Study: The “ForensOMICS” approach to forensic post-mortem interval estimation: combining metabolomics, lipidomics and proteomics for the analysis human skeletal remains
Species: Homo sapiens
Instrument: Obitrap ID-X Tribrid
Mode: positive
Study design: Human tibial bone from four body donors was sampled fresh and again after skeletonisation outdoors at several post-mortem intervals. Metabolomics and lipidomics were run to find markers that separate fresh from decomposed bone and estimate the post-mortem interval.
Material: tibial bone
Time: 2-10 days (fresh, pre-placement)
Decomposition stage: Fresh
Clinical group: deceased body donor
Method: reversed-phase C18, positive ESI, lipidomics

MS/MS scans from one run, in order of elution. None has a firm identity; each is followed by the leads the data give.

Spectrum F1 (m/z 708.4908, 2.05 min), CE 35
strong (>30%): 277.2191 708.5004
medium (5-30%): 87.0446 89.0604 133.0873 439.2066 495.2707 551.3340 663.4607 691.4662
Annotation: Low-mass fragments fit 89.0604 C4H9O2+, 87.0446 C4H7O2+. Commonly read as 89.0604 (polyethylene glycol unit), though other structures fit. Formula: undetermined. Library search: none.

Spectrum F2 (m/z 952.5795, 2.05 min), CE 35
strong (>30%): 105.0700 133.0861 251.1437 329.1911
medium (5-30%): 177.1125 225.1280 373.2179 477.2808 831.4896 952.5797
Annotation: Low-mass fragments fit 105.0700 C8H9+. Formula: undetermined. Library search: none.

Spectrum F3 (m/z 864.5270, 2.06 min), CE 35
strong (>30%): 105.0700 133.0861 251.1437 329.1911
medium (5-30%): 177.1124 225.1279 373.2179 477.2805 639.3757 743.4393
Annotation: Low-mass fragments fit 105.0700 C8H9+. Formula: undetermined. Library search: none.

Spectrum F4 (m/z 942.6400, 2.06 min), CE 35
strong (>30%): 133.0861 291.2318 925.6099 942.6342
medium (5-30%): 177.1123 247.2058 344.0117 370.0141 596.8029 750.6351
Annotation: Tentative composition C47H92NO17+. A better scan would help confirm this. Confidence 0.77.
Peak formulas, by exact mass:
  177.1123 C8H17O4+
  247.2058 C17H27O+
  291.2318 C19H31O2+
  750.6351 C46H86O7+•
  925.6099 C47H89O17+ loss of NH3
  942.6342 precursor

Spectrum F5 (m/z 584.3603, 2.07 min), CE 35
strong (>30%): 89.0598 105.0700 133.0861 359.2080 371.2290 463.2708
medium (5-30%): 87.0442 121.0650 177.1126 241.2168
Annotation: Formula candidates: C34H50NO7+ 0.87. Under C34H50NO7+: peaks explained: 463.2708 C26H39O7+, 359.2080 C18H31O7+, 241.2168 C15H29O2+, 121.0650 C8H9O+, 105.0700 C8H9+, 87.0442 C4H7O2+. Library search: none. The spectrum may be mixed.

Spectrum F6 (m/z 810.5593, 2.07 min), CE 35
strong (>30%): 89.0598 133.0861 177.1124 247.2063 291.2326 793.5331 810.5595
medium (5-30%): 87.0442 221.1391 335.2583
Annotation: [M+NH4]+ of C41H76O14; a weak lead is CCCCCCCCCc1ccc(OCCOCCOCCOCCOCCOCCOCCOCCOCCOCCOCCOCCOCCO)cc1 or something close to it. Confidence 0.52.
Possible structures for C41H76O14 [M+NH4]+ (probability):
  CCCCCCCCCc1ccc(OCCOCCOCCOCCOCCOCCOCCOCCOCCOCCOCCOCCOCCO)cc1 0.23
  CCCCCCC(C)(C)c1ccc(OCCOCCOCCOCCOCCOCCOCCOCCOCCOCCOCCOCCOCCO)cc1 0.05
  CCC(C)CCC(CC)c1ccc(OCCOCCOCCOCCOCCOCCOCCOCCOCCOCCOCCOCCOCCO)cc1 0.05
  CCCCCC(C)(CC)c1ccc(OCCOCCOCCOCCOCCOCCOCCOCCOCCOCCOCCOCCOCCO)cc1 0.03
  other 0.64
Peak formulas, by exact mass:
  87.0442 C4H7O2+
  89.0598 C4H9O2+
  177.1124 C8H17O4+
  221.1391 C10H21O5+
  247.2063 C17H27O+
  291.2326 C19H31O2+
  335.2583 C21H35O3+
  793.5331 C41H77O14+ loss of NH3
  810.5595 precursor

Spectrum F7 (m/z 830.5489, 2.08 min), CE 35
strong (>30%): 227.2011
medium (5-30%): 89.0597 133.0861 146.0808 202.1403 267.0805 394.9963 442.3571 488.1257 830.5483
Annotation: Tentative composition C40H80NO16+. Confidence 0.65.
Peak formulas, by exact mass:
  89.0597 C4H9O2+
  227.2011 C14H27O2+
  267.0805 C20H11O+
  830.5483 precursor

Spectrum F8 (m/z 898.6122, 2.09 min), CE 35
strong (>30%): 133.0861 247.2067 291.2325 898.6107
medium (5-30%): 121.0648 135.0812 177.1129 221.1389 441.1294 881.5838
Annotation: [M+NH4]+ of C45H84O16; a weak lead is CCCCCCCCCc1ccc(OCCOCCOCCOCCOCCOCCOCCOCCOCCOCCOCCOCCOCCOCCOCCO)cc1 or something close to it. Confidence 0.51.
Possible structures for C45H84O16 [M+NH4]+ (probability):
  CCCCCCCCCc1ccc(OCCOCCOCCOCCOCCOCCOCCOCCOCCOCCOCCOCCOCCOCCOCCO)cc1 0.24
  CCCCCC(C)(CC)c1ccc(OCCOCCOCCOCCOCCOCCOCCOCCOCCOCCOCCOCCOCCOCCOCCO)cc1 0.04
  other 0.72
Peak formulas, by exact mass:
  121.0648 C8H9O+
  135.0812 C9H11O+
  177.1129 C8H17O4+
  221.1389 C10H21O5+
  247.2067 C17H27O+
  291.2325 C19H31O2+
  881.5838 C45H85O16+ loss of NH3
  898.6107 precursor

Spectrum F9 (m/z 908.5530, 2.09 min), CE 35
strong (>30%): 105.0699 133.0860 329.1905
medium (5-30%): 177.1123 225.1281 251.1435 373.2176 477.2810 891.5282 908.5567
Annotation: Low-mass fragments fit 105.0699 C8H9+. Formula: undetermined. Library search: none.

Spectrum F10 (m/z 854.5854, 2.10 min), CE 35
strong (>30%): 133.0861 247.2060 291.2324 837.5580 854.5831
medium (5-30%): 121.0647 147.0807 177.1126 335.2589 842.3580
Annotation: [M+NH4]+ of C43H80O15; best candidate, uncertain: CCCCCCCCCc1ccc(OCCOCCOCCOCCOCCOCCOCCOCCOCCOCCOCCOCCOCCOCCO)cc1. Class: Phenol ethers. Confidence 0.60.
Possible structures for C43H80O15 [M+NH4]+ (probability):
  CCCCCCCCCc1ccc(OCCOCCOCCOCCOCCOCCOCCOCCOCCOCCOCCOCCOCCOCCO)cc1 0.60
  CCC(C)CCC(CC)c1ccc(OCCOCCOCCOCCOCCOCCOCCOCCOCCOCCOCCOCCOCCOCCO)cc1 0.03
  other 0.37
Peak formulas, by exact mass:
  121.0647 C8H9O+
  147.0807 C10H11O+
  177.1126 C8H17O4+
  247.2060 C17H27O+
  291.2324 C19H31O2+
  335.2589 C21H35O3+
  837.5580 C43H81O15+ loss of NH3
  854.5831 precursor

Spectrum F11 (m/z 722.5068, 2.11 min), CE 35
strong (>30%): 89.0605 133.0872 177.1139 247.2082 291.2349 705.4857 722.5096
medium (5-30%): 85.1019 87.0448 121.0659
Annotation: Tentative composition C37H72NO12+. A better scan would help confirm this.

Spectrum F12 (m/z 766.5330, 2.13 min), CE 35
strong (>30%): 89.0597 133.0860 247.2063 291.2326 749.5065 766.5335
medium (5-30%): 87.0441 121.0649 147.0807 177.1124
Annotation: [M+NH4]+ of C39H72O13; a weak lead is CCCCCCCCCc1ccc(OCCOCCOCCOCCOCCOCCOCCOCCOCCOCCOCCOCCO)cc1 or something close to it. Confidence 0.52.
Possible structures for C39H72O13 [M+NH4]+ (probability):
  CCCCCCCCCc1ccc(OCCOCCOCCOCCOCCOCCOCCOCCOCCOCCOCCOCCO)cc1 0.33
  CCCCCCC(C)(C)c1ccc(OCCOCCOCCOCCOCCOCCOCCOCCOCCOCCOCCOCCO)cc1 0.04
  other 0.63
Peak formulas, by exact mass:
  87.0441 C4H7O2+
  89.0597 C4H9O2+
  121.0649 C8H9O+
  147.0807 C10H11O+
  177.1124 C8H17O4+
  247.2063 C17H27O+
  291.2326 C19H31O2+
  749.5065 C39H73O13+ loss of NH3
  766.5335 precursor

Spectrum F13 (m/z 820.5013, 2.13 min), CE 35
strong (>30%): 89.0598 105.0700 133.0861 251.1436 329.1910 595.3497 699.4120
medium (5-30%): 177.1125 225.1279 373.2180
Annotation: Low-mass fragments fit 105.0700 C8H9+, 89.0598 C4H9O2+. Commonly read as 89.0598 (polyethylene glycol unit), though other structures fit. Formula: undetermined. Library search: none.

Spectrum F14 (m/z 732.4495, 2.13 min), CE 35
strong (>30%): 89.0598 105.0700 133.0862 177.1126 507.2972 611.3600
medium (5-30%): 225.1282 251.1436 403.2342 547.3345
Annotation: Low-mass fragments fit 105.0700 C8H9+, 89.0598 C4H9O2+. Commonly read as 89.0598 (polyethylene glycol unit), though other structures fit. Formula: undetermined. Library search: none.

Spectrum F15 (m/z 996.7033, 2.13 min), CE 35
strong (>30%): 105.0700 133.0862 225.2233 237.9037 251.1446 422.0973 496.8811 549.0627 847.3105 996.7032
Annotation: Low-mass fragments fit 105.0700 C8H9+. Formula: undetermined. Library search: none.
